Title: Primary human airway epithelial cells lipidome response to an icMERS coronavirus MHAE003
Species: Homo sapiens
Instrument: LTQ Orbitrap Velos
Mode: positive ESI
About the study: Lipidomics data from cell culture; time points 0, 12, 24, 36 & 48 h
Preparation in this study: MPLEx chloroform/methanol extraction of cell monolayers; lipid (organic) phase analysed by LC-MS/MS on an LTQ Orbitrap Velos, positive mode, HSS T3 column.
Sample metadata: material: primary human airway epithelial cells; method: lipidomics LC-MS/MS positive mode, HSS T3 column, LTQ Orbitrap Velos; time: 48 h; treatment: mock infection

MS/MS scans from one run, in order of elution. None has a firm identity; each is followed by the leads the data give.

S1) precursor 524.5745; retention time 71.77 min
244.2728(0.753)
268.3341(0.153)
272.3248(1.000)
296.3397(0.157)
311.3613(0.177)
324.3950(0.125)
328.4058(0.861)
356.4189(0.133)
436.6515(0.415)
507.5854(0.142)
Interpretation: Tentative composition C35H74NO+.

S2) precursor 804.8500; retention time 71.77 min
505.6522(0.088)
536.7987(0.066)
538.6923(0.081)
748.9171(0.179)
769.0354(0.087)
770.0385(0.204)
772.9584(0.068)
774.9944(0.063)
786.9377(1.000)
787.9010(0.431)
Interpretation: Tentative composition C54H110NO2+. A better scan would help confirm this.

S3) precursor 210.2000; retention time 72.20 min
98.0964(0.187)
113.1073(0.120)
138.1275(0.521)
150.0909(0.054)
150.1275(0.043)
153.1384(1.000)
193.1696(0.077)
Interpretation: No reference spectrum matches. No formula scored well.
